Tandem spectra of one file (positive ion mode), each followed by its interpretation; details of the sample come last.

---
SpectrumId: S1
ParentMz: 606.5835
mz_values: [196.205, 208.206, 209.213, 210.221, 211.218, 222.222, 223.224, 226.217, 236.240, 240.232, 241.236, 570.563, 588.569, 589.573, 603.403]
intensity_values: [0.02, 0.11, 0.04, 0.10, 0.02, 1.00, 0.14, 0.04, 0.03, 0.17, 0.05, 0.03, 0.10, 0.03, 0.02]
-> A weak lead: Cer 39:2;O2, C39H75NO3, [M+H]+. Observed at 12.5 min.
Peak formulas, by exact mass: 588.569 C39H74NO2+ (H2O lost); 240.232 C15H30NO+; 226.217 C14H28NO+; 222.222 C15H28N+; 210.221 C14H28N+; 208.206 C14H26N+

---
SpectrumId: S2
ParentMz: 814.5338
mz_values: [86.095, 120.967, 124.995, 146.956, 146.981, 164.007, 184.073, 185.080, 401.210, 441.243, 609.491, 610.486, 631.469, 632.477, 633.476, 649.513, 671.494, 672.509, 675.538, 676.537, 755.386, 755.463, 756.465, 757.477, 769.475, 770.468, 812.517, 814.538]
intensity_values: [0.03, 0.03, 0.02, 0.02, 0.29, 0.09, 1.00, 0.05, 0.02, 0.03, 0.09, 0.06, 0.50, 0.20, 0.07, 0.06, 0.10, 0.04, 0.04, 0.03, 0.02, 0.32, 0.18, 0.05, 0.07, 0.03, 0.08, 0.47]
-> Tentative composition C45H78NNaO8P+. Likely class: Glycerophospholipids. Observed at 12.6 min.
Peak formulas, by exact mass: 814.538 C45H78NNaO8P+ precursor; 769.475 C43H71NaO8P+ (C2H7N lost); 757.477 C42H71NaO8P+ (C3H7N lost); 755.463 C42H69NaO8P+ (C3H9N lost); 185.080 C9H13O4+; 164.007 C2H8NNaO4P+; 146.981 C2H5NaO4P+

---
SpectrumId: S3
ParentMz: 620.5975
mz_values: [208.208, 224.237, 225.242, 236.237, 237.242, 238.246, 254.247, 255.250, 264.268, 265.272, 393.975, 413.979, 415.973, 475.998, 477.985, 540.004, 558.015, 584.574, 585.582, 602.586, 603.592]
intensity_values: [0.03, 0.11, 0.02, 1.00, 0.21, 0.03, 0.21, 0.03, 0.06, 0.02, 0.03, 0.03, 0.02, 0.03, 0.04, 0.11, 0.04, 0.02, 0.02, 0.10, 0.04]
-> A weak lead: Cer 40:2;O2, C40H77NO3, [M+H]+. Observed at 13.0 min.
Peak formulas, by exact mass: 602.586 C40H76NO2+ (H2O lost); 264.268 C18H34N+; 254.247 C16H32NO+; 236.237 C16H30N+; 224.237 C15H30N+

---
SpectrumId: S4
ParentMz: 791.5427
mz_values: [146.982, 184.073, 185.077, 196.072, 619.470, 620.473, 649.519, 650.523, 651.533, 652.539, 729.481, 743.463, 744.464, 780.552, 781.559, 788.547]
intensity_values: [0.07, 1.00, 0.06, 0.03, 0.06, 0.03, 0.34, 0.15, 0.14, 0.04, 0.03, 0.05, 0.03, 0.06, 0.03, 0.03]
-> Composition C45H77NO8P+; not identified further. Likely class: Glycerophospholipids. The selected precursor is its M+1 isotope peak. Observed at 13.2 min.

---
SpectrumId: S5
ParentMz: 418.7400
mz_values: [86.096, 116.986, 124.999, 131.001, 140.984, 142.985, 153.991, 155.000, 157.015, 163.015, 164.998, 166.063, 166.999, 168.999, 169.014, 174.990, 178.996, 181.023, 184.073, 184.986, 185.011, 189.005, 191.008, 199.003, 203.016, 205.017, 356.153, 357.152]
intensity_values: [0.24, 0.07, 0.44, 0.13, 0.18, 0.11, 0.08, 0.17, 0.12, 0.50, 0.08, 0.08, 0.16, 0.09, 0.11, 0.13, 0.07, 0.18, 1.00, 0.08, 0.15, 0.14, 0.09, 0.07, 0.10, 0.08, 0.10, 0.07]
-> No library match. No formula scored well. Fragments with one fitting formula: 86.096 C5H12N+. Observed at 13.2 min.

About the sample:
Source given for the study: food metagenome
MS platform: maXis
Sample: material: rock fish
Dataset: GFOP - subsets - Qemistree
